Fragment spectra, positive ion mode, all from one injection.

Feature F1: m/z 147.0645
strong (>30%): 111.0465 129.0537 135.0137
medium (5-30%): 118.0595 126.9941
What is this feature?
Likely formula C6H10O4 ([M+H]+, ion C6H11O4+). This scan alone may not settle the call. Estimated probability 0.83. RT = 74 s.
Assigned peaks: m/z 129.0537 C6H9O3+
Chance of each structure for C6H10O4 [M+H]+: adipic acid, O=C(O)CCCCC(=O)O: 30% | 6-(hydroxymethyl)-3-methyl-1,4-dioxan-2-one, CC1OCC(CO)OC1=O: 3% | not listed: 67%

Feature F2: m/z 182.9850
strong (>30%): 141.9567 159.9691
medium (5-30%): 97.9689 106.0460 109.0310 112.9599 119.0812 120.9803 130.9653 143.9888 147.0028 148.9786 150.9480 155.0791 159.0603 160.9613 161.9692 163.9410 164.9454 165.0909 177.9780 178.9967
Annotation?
Likely inorganic or metal-containing ion. This scan alone may not settle the call. Estimated probability 0.78. RT = 91 s

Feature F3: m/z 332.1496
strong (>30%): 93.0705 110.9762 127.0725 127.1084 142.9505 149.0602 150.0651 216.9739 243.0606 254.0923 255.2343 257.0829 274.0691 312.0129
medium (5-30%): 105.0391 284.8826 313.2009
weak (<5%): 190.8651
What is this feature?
Tentative composition C18H22NO5+. This scan alone may not settle the call. Much of the strong signal is not assigned to this ion. RT = 97 s

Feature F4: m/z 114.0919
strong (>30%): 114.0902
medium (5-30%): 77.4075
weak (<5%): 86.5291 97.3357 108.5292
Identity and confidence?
Tentative composition C6H12NO+. This scan alone may not settle the call. RT = 69 s

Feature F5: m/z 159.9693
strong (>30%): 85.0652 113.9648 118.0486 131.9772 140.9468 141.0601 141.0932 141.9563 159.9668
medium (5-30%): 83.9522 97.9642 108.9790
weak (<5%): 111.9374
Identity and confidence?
Precursor loses CH2O2 to 113.9648. RT = 101 s

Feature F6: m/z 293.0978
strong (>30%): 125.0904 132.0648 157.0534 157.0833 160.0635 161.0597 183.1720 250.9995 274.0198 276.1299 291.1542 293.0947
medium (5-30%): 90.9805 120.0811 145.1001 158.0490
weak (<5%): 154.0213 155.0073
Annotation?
Likely EDTA, O=C(O)CN(CCN(CC(=O)O)CC(=O)O)CC(=O)O (C10H16N2O8, [M+H]+). RT = 76 s

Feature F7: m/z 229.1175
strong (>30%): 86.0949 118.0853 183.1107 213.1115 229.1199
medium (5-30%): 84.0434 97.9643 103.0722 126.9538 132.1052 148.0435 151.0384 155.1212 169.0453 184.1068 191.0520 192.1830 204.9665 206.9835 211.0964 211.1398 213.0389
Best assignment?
The ion is C10H17N2O4+. This scan alone may not settle the call. RT = 69 s

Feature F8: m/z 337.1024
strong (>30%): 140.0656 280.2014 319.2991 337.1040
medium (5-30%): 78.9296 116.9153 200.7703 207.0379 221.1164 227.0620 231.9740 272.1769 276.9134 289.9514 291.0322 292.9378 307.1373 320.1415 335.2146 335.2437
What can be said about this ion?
Tentative composition C18H18NaO5+. This ion alone may not settle the call. Much of the strong signal is not assigned to this ion. RT = 60 s

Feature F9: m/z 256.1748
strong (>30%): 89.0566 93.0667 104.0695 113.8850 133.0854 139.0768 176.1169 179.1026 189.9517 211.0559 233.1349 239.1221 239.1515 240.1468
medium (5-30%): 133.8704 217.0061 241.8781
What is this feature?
The ion is C10H26NO6+. This scan alone may not settle the call. Much of the strong signal is not assigned to this ion. RT = 116 s

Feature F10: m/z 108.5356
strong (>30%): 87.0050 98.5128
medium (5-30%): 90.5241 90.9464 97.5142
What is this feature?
Likely inorganic or metal-containing ion. This scan alone may not settle the call. Estimated probability 0.75. RT = 95 s

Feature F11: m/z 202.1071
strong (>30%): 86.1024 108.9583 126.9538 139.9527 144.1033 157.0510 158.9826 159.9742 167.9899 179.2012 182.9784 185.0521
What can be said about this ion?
Tentative composition C9H16NO4+. This ion alone may not settle the call. Much of the strong signal is not assigned to this ion. RT = 69 s

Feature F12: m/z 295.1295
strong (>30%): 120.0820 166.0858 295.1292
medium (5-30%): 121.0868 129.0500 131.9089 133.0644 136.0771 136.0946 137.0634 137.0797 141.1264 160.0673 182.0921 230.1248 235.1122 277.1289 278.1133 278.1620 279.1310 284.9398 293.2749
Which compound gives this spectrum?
The ion is C14H19N2O5+. This scan alone may not settle the call. RT = 121 s

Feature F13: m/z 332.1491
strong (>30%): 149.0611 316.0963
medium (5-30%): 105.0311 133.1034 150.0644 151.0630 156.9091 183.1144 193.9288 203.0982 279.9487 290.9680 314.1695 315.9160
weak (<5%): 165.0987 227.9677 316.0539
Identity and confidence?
The ion is C18H22NO5+. This scan alone may not settle the call. Much of the strong signal is not assigned to this ion. RT = 62 s

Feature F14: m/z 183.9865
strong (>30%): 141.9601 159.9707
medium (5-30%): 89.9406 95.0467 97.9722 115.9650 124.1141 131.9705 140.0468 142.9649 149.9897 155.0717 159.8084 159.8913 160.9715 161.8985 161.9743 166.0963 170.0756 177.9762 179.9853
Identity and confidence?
Likely inorganic or metal-containing ion. This scan alone may not settle the call. Estimated probability 0.78. RT = 85 s

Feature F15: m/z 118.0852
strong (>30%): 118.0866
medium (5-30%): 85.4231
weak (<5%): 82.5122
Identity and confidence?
Tentative composition C5H12NO2+. This scan alone may not settle the call. RT = 104 s

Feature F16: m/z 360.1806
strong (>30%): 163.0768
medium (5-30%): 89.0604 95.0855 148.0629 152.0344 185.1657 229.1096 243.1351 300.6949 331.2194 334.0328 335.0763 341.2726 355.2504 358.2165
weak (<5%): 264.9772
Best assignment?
Tentative composition C20H26NO5+. This scan alone may not settle the call. Much of the strong signal is not assigned to this ion. RT = 97 s

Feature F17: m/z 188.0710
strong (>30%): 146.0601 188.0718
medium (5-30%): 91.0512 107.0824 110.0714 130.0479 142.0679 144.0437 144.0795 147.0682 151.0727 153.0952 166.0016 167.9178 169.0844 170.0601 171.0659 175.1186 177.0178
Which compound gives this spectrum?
Tentative composition C11H10NO2+. RT = 64 s

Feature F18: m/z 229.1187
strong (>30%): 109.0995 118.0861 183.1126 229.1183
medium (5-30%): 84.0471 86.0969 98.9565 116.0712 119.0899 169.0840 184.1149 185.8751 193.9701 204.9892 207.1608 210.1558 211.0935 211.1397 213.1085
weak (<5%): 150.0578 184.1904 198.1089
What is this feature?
[M+H]+ of C10H16N2O4; probably Pyroglutamylvaline, CC(C)C(NC(=O)C1CCC(=O)N1)C(=O)O or a near isomer. RT = 93 s

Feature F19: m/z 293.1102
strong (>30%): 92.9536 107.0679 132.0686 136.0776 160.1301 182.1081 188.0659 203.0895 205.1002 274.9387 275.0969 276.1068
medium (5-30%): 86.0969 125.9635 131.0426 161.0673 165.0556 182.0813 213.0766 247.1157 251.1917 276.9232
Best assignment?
Precursor loses C5H8O4 to 161.0673. By mass alone: 86.0969 C5H12N+. RT = 116 s

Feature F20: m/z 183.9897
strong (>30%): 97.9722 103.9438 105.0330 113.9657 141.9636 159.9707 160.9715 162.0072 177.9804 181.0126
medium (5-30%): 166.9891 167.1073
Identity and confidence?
Likely inorganic or metal-containing ion. This scan alone may not settle the call. Estimated probability 0.73. RT = 70 s

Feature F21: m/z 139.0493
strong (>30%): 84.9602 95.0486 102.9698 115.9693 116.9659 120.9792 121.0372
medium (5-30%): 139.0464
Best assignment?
Likely formula C6H6N2O2 ([M+H]+, ion C6H7N2O2+). Much of the strong signal is not assigned to this ion. RT = 66 s

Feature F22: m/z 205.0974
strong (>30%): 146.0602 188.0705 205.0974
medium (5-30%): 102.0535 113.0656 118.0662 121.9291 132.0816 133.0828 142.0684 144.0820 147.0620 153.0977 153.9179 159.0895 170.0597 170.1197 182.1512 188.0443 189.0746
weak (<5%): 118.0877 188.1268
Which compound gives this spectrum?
Likely Tryptophan, NC(Cc1c[nH]c2ccccc12)C(=O)O (C11H12N2O2, [M+H]+). Likely class: Indoles and derivatives. This scan alone may not settle the call. Estimated probability 0.87. RT = 62 s.
Assigned peaks: m/z 205.0974 precursor | m/z 188.0705 C11H10NO2+ | m/z 170.0597 C11H8NO+ | m/z 146.0602 C9H8NO+ | m/z 144.0820 C10H10N+ | m/z 132.0816 C9H10N+ from *Cc1c[nH]c2ccccc12 | m/z 118.0662 C8H8N+ from *c1c[nH]c2ccccc12 | m/z 102.0535 C4H8NO2+
Chance of each structure for C11H12N2O2 [M+H]+: Tryptophan, NC(Cc1c[nH]c2ccccc12)C(=O)O: 87% | not listed: 13%

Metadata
Organism: Homo sapiens
Acquired on: maXis
Sample metadata: treatment: personal products resumed; time: week 9; clinical group: healthy; method: C18 positive ESI, maXis Q-TOF; material: skin swab, Face
Project: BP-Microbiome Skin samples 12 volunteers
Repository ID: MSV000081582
